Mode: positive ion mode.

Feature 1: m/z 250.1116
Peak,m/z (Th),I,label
1,69.0705,16,C5H9+
2,182.0495,100,C6H8N5S+ loss of C5H8
3,194.0495,14,C7H8N5S+ loss of C4H8
4,250.1119,51,precursor
ID: [M+H]+ of C11H15N5S; best candidate, uncertain: N-(3-methylbut-2-enyl)-2-methylsulfanyl-7H-purin-6-amine, CSc1nc(NCC=C(C)C)c2[nH]cnc2n1. Confidence 0.62. Elutes at 252 s.
Candidates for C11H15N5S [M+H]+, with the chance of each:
- N-(3-methylbut-2-enyl)-2-methylsulfanyl-7H-purin-6-amine, CSc1nc(NCC=C(C)C)c2[nH]cnc2n1, p=0.62
- other, p=0.38

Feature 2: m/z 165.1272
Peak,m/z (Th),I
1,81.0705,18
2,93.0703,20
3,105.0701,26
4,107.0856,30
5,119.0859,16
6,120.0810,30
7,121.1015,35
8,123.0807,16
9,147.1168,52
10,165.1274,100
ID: Mass differences fit H2O to 147.1168, C3H6 to 123.0807, C2H6O to 119.0859. Ranked ion formulas (unconfirmed): C11H17O+ (score 0.96, explains 72%). Under C11H17O+: assigned ions: 147.1168 C11H15+, 123.0807 C8H11O+, 121.1015 C9H13+, 119.0859 C9H11+, 107.0856 C8H11+, 105.0701 C8H9+, 93.0703 C7H9+, 81.0705 C6H9+. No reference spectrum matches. Elutes at 252 s.

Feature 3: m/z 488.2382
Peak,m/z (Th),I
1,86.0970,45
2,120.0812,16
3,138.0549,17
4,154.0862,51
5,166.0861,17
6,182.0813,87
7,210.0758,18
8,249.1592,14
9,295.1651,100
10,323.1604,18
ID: Low-mass fragments fit 120.0812 C8H10N+, 86.0970 C5H12N+. Ranked ion formulas (unconfirmed): C25H34N3O7+ (score 0.24, explains 92%). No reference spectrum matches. Elutes at 253 s.

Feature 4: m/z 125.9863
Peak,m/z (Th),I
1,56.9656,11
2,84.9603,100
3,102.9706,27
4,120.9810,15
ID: Probably not a sample metabolite as such: calcium adduct ion, CaC3H4NO2+. Confidence 0.65. Elutes at 253 s.

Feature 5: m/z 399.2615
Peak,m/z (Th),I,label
1,70.0657,5,C4H8N+
2,107.0497,15,C7H7O+
3,150.0915,7,C9H12NO+
4,168.1021,33,C9H14NO2+
5,274.1442,4,C16H20NO3+
6,275.1759,4,C16H23N2O2+
7,293.1850,13,C14H26N2NaO3+
8,300.2520,3,
9,381.3122,3,
10,399.2619,100,precursor
ID: Likely formula C22H36N2O3 ([M+Na]+, ion C22H36N2NaO3+). Another ion of the same compound would help confirm this. Confidence 0.86. Elutes at 258 s.

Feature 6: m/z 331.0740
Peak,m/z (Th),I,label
1,228.0476,100,C13H10NOS+
2,229.0510,10,
3,274.0531,24,C14H12NO3S+ loss of C2H3NO
4,287.0542,5,
ID: Best ion formula, uncertain: C16H15N2O4S+. Class: Carboxylic acids and derivatives. Confidence 0.70. Elutes at 261 s.
Candidates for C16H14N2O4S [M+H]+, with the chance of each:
- CC(C(=O)NCC(=O)O)c1ccc2oc(-c3cccs3)nc2c1 (in silico), p=0.12
- other, p=0.88

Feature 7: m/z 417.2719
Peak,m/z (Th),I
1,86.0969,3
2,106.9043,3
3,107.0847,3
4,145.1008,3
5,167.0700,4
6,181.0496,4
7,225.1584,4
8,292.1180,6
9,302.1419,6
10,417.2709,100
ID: Composition C22H38N2NaO4+; not identified further. Another ion of the same compound would help confirm this. Elutes at 263 s.

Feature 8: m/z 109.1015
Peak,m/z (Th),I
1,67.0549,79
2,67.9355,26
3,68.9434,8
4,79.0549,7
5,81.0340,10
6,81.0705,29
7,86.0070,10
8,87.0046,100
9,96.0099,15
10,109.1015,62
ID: Composition C8H13+; not identified further. Elutes at 265 s.

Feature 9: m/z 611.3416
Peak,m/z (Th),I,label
1,108.0807,12,C7H10N+
2,150.0913,34,C9H12NO+
3,168.1018,100,C9H14NO2+
4,275.1751,18,C16H23N2O2+
5,293.1858,48,C16H25N2O3+
6,294.1883,5,
ID: Best ion formula, uncertain: C33H47N4O7+. This scan alone may not settle the call. Confidence 0.79. Elutes at 271 s.

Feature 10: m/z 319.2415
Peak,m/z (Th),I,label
1,95.0860,6,C7H11+
2,159.1166,12,C12H15+
3,173.1324,5,C13H17+
4,185.1326,6,C14H17+
5,209.1330,14,C16H17+
6,211.1476,7,C16H19+
7,223.1481,14,C17H19+ loss of C7H12
8,237.1636,7,C18H21+ loss of C6H10
9,263.1797,11,C20H23+ loss of C4H8
10,319.2418,100,precursor
ID: Best ion formula, uncertain: C24H31+. Another ion of the same compound would help confirm this. Confidence 0.87. Elutes at 272 s.

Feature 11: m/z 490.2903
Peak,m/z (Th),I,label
1,86.0970,100,C5H12N+
2,116.0708,28,C5H10NO2+
3,229.1542,7,C11H21N2O3+
4,234.1487,33,C14H20NO2+
5,262.1436,17,C15H20NO3+
ID: Best ion formula, uncertain: C26H40N3O6+. Class: Carboxylic acids and derivatives. Confidence 0.86. Elutes at 273 s.

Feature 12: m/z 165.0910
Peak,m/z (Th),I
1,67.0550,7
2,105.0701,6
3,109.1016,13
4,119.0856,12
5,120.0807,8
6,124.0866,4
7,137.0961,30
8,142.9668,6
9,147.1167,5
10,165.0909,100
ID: Mass differences fit CO to 137.0961, CH2O2 to 119.0856, C2H4O2 to 105.0701. Ranked ion formulas (unconfirmed): C10H13O2+ (score 0.89, explains 57%). Under C10H13O2+: fragments: 137.0961 C9H13O+, 119.0856 C9H11+, 109.1016 C8H13+, 105.0701 C8H9+, 67.0550 C5H7+. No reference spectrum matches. Elutes at 274 s.

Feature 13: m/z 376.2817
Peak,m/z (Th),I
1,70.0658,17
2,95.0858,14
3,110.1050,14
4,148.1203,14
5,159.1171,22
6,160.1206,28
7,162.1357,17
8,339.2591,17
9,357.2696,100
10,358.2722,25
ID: Best ion formula, uncertain: C23H38NO3+. Elutes at 276 s.

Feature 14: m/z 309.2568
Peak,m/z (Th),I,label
1,81.0706,12,C6H9+
2,95.0859,12,C7H11+
3,109.1017,11,C8H13+
4,147.1169,12,C11H15+
5,149.1326,9,C11H17+
6,159.1169,13,C12H15+
7,161.1326,19,C12H17+
8,185.1325,9,C14H17+
9,253.1942,9,
10,309.2571,100,precursor
ID: Best ion formula, uncertain: C23H33+. Confidence 0.77. Elutes at 276 s.

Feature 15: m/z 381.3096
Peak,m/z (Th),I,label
1,60.0815,12,C3H10N+
2,72.0815,15,C4H10N+
3,79.0546,7,C6H7+
4,81.0706,10,C6H9+
5,85.0290,27,C4H5O2+
6,95.0861,7,C7H11+
7,161.1329,8,C12H17+
8,232.1180,34,
9,363.3000,9,C22H39N2O2+ loss of H2O
10,381.3097,100,precursor
ID: Composition C22H41N2O3+; not identified further. Confidence 0.91. Elutes at 280 s.

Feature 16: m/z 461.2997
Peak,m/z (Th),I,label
1,69.0705,23,C5H9+
2,84.0813,97,C5H10N+
3,130.0863,40,C6H12NO2+
4,208.0966,18,C11H14NO3+
5,274.1434,85,C16H20NO3+
6,337.1754,100,C17H25N2O5+
7,375.2278,23,C21H31N2O4+ loss of C5H10O
8,393.2382,62,C21H33N2O5+ loss of C5H8
9,405.2369,23,
10,461.3014,20,precursor
ID: Likely formula C26H40N2O5 ([M+H]+, ion C26H41N2O5+). Confidence 0.89. Elutes at 282 s.

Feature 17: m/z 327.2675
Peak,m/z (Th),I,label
1,56.9656,25,
2,85.0290,85,
3,135.1167,17,C10H15+
4,147.1174,21,C11H15+
5,167.1431,39,C11H19O+
6,185.1537,26,
7,199.1485,17,C15H19+
8,269.1739,38,
9,309.2570,74,C23H33+ loss of H2O
10,327.2676,100,precursor
ID: Best ion formula, uncertain: C23H35O+. Confidence 0.82. Elutes at 282 s.
Candidates, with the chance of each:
- C=C1C(=CC=C2CCCC3(C)C2CCC3C(C)C=O)CCCC1C as [M+H]+, p=0.13
- C=C1CCC(C)CC1=CC=C1CCCC2(C)C1CCC2C(C)C=O as [M+H]+, p=0.11
- Becocalcidiol, C=C1C(O)CC(=CC=C2CCCC3(C)C2CCC3C(C)CC)CC1O as [M+H-H2O]+, p=0.07
- other, p=0.69

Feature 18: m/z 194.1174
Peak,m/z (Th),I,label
1,57.0705,6,C4H9+
2,58.0659,21,C3H8N+
3,95.0858,5,C7H11+ loss of C4H5NO2
4,107.0492,3,C7H7O+ loss of C4H9NO
5,109.1014,6,C8H13+ loss of C3H3NO2
6,116.9682,4,
7,135.0441,56,C8H7O2+ loss of C3H9N
8,149.1323,4,
9,167.1428,3,
10,194.1175,100,precursor
ID: Likely formula C11H16NO2 ([M]+, ion C11H16NO2+). Confidence 0.79. Elutes at 285 s.
Candidates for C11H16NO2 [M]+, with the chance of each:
- (4-carboxyphenyl)methyl-trimethylazanium, C[N+](C)(C)Cc1ccc(C(=O)O)cc1, p=0.46
- other, p=0.54

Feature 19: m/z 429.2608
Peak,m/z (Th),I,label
1,60.0814,3,
2,67.0549,3,C5H7+
3,81.0707,4,C6H9+
4,95.0865,4,C7H11+
5,109.1017,4,C8H13+
6,121.1011,4,C9H13+
7,135.1163,6,C10H15+
8,308.1786,3,
9,429.2610,100,precursor
ID: Best ion formula, uncertain: C24H38NaO5+. Confidence 0.76. Elutes at 288 s.

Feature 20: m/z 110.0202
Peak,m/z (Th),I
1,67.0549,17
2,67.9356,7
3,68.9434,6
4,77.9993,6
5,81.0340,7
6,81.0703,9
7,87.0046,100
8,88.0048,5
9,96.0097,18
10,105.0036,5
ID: Probably not a sample metabolite as such: magnesium adduct ion, MgC2H4N3O+. This scan alone may not settle the call. Confidence 0.90. Elutes at 290 s.

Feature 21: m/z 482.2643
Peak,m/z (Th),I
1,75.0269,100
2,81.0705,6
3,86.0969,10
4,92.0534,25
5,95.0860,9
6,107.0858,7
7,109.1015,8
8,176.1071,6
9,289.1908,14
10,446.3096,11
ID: Low-mass fragments fit 109.1015 C8H13+, 107.0858 C8H11+, 95.0860 C7H11+, 86.0969 C5H12N+, 81.0705 C6H9+. Formula: undetermined. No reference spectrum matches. Elutes at 291 s.

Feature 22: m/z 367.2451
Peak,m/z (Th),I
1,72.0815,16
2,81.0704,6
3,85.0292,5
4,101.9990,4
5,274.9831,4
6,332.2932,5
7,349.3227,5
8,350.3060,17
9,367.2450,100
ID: Low-mass fragments fit 85.0292 C4H5O2+, 81.0704 C6H9+, 72.0815 C4H10N+. Formula: undetermined. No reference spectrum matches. Elutes at 292 s.

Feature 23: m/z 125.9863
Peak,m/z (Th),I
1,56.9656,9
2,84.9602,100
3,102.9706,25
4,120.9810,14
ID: Probably not a sample metabolite as such: calcium adduct ion, CaC3H4NO2+. Confidence 0.65. Elutes at 292 s.

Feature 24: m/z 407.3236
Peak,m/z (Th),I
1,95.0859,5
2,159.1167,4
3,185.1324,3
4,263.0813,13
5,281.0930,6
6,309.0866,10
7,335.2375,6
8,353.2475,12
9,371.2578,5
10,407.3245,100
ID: Composition C22H44N2NaO3+; not identified further. Another ion of the same compound would help confirm this. Elutes at 293 s.

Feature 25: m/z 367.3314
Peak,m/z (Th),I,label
1,72.0814,58,C4H10N+
2,81.0706,8,C6H9+
3,95.0859,8,C7H11+
4,121.1012,6,C9H13+
5,135.1171,7,C10H15+
6,332.2944,10,C22H38NO+ loss of H2O + NH3
7,350.2639,8,
8,350.3045,74,C22H40NO2+ loss of NH3
9,351.3091,10,
10,367.3316,100,precursor
ID: A weak lead: FA 18:2;O amide of putrescine, C22H42N2O2, [M+H]+. Confidence 0.70. Elutes at 294 s.

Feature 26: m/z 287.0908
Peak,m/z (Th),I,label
1,70.8989,6,
2,121.8974,6,
3,147.0438,48,C9H7O2+
4,167.0338,69,C8H7O4+
5,265.1125,7,
6,279.8220,5,
7,287.0909,100,precursor
ID: Likely Sakuranetin, COc1cc(O)c2c(c1)OC(c1ccc(O)cc1)CC2=O or a close isomer (C16H14O5, [M+H]+). Confidence 0.77. Elutes at 300 s.
Candidates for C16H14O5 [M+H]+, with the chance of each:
- Sakuranetin, COc1cc(O)c2c(c1)OC(c1ccc(O)cc1)CC2=O, p=0.37
- Poriol, Cc1c(O)cc2c(c1O)C(=O)CC(c1ccc(O)cc1)O2, p=0.05
- COc1cc(O)cc2c1C(=O)CC(c1ccc(O)cc1)O2, p=0.04
- Helichrysetin, COc1cc(O)cc(O)c1C(=O)C=Cc1ccc(O)cc1, p=0.03
- other, p=0.51

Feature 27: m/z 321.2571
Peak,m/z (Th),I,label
1,81.0704,4,C6H9+
2,95.0859,4,C7H11+
3,105.0705,6,C8H9+
4,145.1012,5,C11H13+
5,159.1167,11,C12H15+
6,173.1328,7,C13H17+
7,211.1483,7,C16H19+
8,225.1634,6,C17H21+ loss of C7H12
9,265.1947,6,C20H25+ loss of C4H8
10,321.2574,100,precursor
ID: Best ion formula, uncertain: C24H33+. This scan alone may not settle the call. Confidence 0.85. Elutes at 307 s.
Candidates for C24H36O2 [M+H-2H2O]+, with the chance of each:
- CC12CCC(O)CC1=CC(O)C1C2CCC2(C)C(C3=CCCC3)CCC12, p=0.26
- CC#CC(C)(O)C1CCC2C3CC=C4CC(O)CCC4(C)C3CCC21C, p=0.05
- CC12CCC(C3=CCCC3)CC1=CC(O)C1C2CCC2(C)C(O)CCC12, p=0.05
- C=CCC1(O)CC2C3CC=C4CC(O)CCC4(C)C3CCC2(C)C1=CC, p=0.03
- other, p=0.61

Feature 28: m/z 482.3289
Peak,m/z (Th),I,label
1,75.0269,100,C3H7S+
2,92.0534,26,C3H10NS+
3,174.0949,12,C8H16NOS+
4,209.1322,13,C16H17+
5,213.1639,9,C16H21+
6,227.1432,9,C16H19O+
7,319.2418,14,C24H31+
8,337.2524,28,C24H33O+
9,428.2982,62,C27H42NOS+ loss of 3 H2O
10,446.3073,12,
ID: [M+H]+ of C27H47NO4S; a weak lead is CSCCNC(=O)CCC(C)C1CCC2C3C(O)CC4CC(O)CCC4(C)C3CC(O)C12C or something close to it. Class: Steroids and steroid derivatives. Confidence 0.52. Elutes at 307 s.
Candidates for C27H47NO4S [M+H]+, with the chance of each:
- CSCCNC(=O)CCC(C)C1CCC2C3C(O)CC4CC(O)CCC4(C)C3CC(O)C12C, p=0.27
- CSCCNC(=O)CCC(C)C1CCC2C3C(O)C(O)C4CC(O)CCC4(C)C3CCC12C, p=0.14
- CSCCNC(=O)CCC(C)C1C(O)CC2C3C(O)CC4CC(O)CCC4(C)C3CCC21C (in silico), p=0.03
- other, p=0.56

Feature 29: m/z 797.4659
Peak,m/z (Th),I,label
1,85.0290,23,C4H5O2+
2,95.0860,27,C7H11+
3,109.1014,39,C8H13+
4,127.0391,21,C6H7O3+
5,141.0181,100,C6H5O4+
6,163.1477,21,C12H19+
7,189.1639,22,C14H21+
8,203.1792,40,C15H23+
9,423.3622,51,C30H47O+
10,441.3752,26,C30H49O2+
ID: [M+H]+ of C42H68O14; a weak lead is Soyasaponin III, CC1(C)CC(O)C2(C)CCC3(C)C(=CCC4C5(C)CCC(OC6OC(C(=O)O)C(O)C(O)C6OC6OC(CO)C(O)C(O)C6O)C(C)(CO)C5CCC43C)C2C1 or something close to it. Confidence 0.52. Elutes at 308 s.
Candidates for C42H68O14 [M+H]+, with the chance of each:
- Soyasaponin III, CC1(C)CC(O)C2(C)CCC3(C)C(=CCC4C5(C)CCC(OC6OC(C(=O)O)C(O)C(O)C6OC6OC(CO)C(O)C(O)C6O)C(C)(CO)C5CCC43C)C2C1, p=0.29
- other, p=0.71

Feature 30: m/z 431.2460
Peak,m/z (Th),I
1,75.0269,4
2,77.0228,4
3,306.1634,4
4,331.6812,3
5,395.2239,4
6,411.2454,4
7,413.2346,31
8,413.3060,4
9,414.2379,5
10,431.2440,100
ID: Low-mass fragments fit 77.0228 C2H5O3+. Ranked ion formulas (unconfirmed): C22H39O6S+ (score 0.12, explains 49%). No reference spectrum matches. Elutes at 308 s.

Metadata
Organism or sample type: Rattus norvegicus
MS platform: Q Exactive
Extract: methanol-water methanol-water (1:1)
Strain: Sprague Dawley
Latitude and longitude as deposited: 42.06 N, 87.67 W
Method: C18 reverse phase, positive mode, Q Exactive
Time: time point 1
Material: feces
Treatment: control diet
Title: ONR Primary - Stool and Plasma
